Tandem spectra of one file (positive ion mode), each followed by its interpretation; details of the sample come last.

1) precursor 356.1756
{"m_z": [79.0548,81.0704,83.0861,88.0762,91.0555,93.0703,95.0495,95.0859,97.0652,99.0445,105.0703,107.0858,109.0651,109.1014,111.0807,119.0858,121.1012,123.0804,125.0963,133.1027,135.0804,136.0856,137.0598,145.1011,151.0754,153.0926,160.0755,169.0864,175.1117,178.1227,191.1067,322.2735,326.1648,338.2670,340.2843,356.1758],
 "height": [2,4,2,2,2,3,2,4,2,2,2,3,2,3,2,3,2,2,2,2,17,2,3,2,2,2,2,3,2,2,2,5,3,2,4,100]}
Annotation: Losses from the precursor: CH2O to 326.1648. By mass alone: 169.0864 C9H13O3+, 145.1011 C11H13+, 135.0804 C9H11O+, 125.0963 C8H13O+, 123.0804 C8H11O+, 121.1012 C9H13+, 119.0858 C9H11+, 111.0807 C7H11O+, 109.1014 C8H13+, 109.0651 C7H9O+, 107.0858 C8H11+, 105.0703 C8H9+, 99.0445 C5H7O2+, 97.0652 C6H9O+, 95.0859 C7H11+, 95.0495 C6H7O+, 93.0703 C7H9+, 88.0762 C4H10NO+, 83.0861 C6H11+, 81.0704 C6H9+, 79.0548 C6H7+. No formula scored well. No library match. It comes off at 4.0 min.

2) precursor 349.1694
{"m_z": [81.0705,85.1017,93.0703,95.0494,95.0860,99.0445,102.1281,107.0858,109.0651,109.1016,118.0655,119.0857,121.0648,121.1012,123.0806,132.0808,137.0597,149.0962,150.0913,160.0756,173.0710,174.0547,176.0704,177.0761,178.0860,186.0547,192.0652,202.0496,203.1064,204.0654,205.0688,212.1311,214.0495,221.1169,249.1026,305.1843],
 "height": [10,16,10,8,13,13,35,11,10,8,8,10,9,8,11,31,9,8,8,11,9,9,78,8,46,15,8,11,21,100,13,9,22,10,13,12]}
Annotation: By mass alone: 150.0913 C9H12NO+, 149.0962 C10H13O+, 132.0808 C9H10N+, 123.0806 C8H11O+, 121.1012 C9H13+, 121.0648 C8H9O+, 119.0857 C9H11+, 118.0655 C8H8N+, 109.1016 C8H13+, 109.0651 C7H9O+, 107.0858 C8H11+, 102.1281 C6H16N+, 99.0445 C5H7O2+, 95.0860 C7H11+, 95.0494 C6H7O+, 93.0703 C7H9+, 85.1017 C6H13+, 81.0705 C6H9+. No formula scored well. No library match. It comes off at 4.0 min.

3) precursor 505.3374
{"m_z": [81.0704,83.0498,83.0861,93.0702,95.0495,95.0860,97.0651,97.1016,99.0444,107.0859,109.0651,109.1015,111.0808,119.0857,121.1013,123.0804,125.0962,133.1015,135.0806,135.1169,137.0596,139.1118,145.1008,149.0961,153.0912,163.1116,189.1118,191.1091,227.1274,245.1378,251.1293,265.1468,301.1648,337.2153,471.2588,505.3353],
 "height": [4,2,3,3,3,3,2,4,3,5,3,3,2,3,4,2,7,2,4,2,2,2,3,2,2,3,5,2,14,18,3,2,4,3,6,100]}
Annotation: Candidate ion formulas, none certain: C26H49O9+ 0.61; C27H45N4O5+ 0.12. Top candidate: [M+H]+ of C26H48O9. If C26H49O9+: fragment formulas: 301.1648 C15H25O6+, 245.1378 C12H21O5+, 227.1274 C12H19O4+, 189.1118 C9H17O4+, 163.1116 C11H15O+, 153.0912 C9H13O2+, 149.0961 C10H13O+, 145.1008 C11H13+, 139.1118 C9H15O+, 137.0596 C8H9O2+, 135.1169 C10H15+, 135.0806 C9H11O+, 133.1015 C10H13+, 125.0962 C8H13O+, 123.0804 C8H11O+, 121.1013 C9H13+, 119.0857 C9H11+, 111.0808 C7H11O+, 109.1015 C8H13+, 109.0651 C7H9O+, 107.0859 C8H11+, 99.0444 C5H7O2+, 97.1016 C7H13+, 97.0651 C6H9O+, 95.0860 C7H11+, 95.0495 C6H7O+, 93.0702 C7H9+, 83.0861 C6H11+, 83.0498 C5H7O+, 81.0704 C6H9+. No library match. It comes off at 4.0 min.

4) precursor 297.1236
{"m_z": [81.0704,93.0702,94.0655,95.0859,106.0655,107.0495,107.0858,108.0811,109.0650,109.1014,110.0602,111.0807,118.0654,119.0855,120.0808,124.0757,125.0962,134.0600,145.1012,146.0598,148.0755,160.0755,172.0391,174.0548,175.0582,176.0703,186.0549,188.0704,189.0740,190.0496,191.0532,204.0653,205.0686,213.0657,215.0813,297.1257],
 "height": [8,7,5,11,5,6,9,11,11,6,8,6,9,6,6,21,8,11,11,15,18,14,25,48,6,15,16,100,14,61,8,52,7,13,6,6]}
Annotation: Candidate ion formulas, none certain: C17H17N2O3+ 0.52. Top candidate: [M+H]+ of C17H16N2O3. If C17H17N2O3+: peaks explained: 215.0813 C12H11N2O2+, 213.0657 C12H9N2O2+, 204.0653 C11H10NO3+, 190.0496 C10H8NO3+, 188.0704 C11H10NO2+, 186.0549 C11H8NO2+, 176.0703 C10H10NO2+, 174.0548 C10H8NO2+, 172.0391 C10H6NO2+, 160.0755 C10H10NO+, 148.0755 C9H10NO+, 146.0598 C9H8NO+, 145.1012 C11H13+, 134.0600 C8H8NO+, 124.0757 C7H10NO+, 120.0808 C8H10N+, 119.0855 C9H11+, 118.0654 C8H8N+, 111.0807 C7H11O+, 110.0602 C6H8NO+, 109.0650 C7H9O+, 108.0811 C7H10N+, 107.0858 C8H11+, 107.0495 C7H7O+, 106.0655 C7H8N+, 95.0859 C7H11+, 94.0655 C6H8N+, 93.0702 C7H9+, 81.0704 C6H9+. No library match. It comes off at 4.0 min.

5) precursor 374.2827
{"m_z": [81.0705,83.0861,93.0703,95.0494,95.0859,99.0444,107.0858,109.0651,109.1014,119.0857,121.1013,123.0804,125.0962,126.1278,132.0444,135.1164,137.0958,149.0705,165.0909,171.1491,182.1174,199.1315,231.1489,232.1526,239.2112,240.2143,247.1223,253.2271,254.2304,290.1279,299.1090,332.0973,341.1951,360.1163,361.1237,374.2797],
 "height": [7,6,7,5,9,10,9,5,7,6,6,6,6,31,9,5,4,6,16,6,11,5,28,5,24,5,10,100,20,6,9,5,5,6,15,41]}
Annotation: By mass alone: 171.1491 C9H19N2O+, 126.1278 C8H16N+, 125.0962 C8H13O+, 123.0804 C8H11O+, 121.1013 C9H13+, 119.0857 C9H11+, 109.1014 C8H13+, 109.0651 C7H9O+, 107.0858 C8H11+, 99.0444 C5H7O2+, 95.0859 C7H11+, 95.0494 C6H7O+, 93.0703 C7H9+, 83.0861 C6H11+, 81.0705 C6H9+. No formula scored well. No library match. It comes off at 4.0 min.

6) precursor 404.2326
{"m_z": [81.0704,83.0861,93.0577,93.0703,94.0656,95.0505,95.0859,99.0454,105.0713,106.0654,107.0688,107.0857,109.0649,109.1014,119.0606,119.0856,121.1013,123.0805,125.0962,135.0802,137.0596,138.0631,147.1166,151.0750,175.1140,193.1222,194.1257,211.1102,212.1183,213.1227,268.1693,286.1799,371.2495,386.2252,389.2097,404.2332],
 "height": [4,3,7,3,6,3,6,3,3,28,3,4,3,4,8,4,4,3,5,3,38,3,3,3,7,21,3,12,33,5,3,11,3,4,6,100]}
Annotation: Candidate ion formulas, none certain: C25H30N3O2+ 0.83; C22H31FN3O3+ 0.14. Top candidate: [M+H]+ of C25H29N3O2. If C25H30N3O2+: fragments: 286.1799 C18H24NO2+, 268.1693 C18H22NO+, 212.1183 C13H14N3+, 193.1222 C12H17O2+, 151.0750 C9H11O2+, 147.1166 C11H15+, 137.0596 C8H9O2+, 135.0802 C9H11O+, 125.0962 C8H13O+, 123.0805 C8H11O+, 121.1013 C9H13+, 119.0856 C9H11+, 119.0606 C7H7N2+, 109.1014 C8H13+, 109.0649 C7H9O+, 107.0857 C8H11+, 106.0654 C7H8N+, 95.0859 C7H11+, 94.0656 C6H8N+, 93.0703 C7H9+, 83.0861 C6H11+, 81.0704 C6H9+. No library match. It comes off at 4.0 min.

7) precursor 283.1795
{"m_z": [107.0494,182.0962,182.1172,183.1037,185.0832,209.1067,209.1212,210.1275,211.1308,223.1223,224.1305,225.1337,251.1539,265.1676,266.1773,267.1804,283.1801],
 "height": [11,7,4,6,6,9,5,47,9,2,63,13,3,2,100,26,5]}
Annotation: Candidate ion formulas, none certain: C18H23N2O+ 0.90. Top candidate: [M+H]+ of C18H22N2O. If C18H23N2O+: fragment formulas: 210.1275 C15H16N+, 209.1067 C14H13N2+, 182.0962 C13H12N+, 107.0494 C7H7O+. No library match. It comes off at 4.0 min.

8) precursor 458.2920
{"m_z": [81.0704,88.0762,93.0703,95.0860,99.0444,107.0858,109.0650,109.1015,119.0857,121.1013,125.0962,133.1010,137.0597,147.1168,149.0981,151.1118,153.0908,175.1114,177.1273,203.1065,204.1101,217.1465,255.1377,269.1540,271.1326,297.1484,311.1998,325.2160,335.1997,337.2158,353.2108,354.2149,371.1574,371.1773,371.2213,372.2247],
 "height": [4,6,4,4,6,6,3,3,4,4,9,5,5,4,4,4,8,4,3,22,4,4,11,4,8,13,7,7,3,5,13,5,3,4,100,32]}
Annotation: By mass alone: 133.1010 C10H13+, 125.0962 C8H13O+, 107.0858 C8H11+, 99.0444 C5H7O2+, 88.0762 C4H10NO+. No formula scored well. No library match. It comes off at 4.0 min.

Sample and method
Study organism: Bike
Mass spectrometer: Q Exactive
Study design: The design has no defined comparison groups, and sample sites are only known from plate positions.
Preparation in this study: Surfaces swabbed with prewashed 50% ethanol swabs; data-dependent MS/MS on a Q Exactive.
Material: swab of bike, helmet or lock surface
Setting: bike and helmet surfaces
Extract: 50% ethanol swab
Study: Wide MS Course Human Habitat Group 1
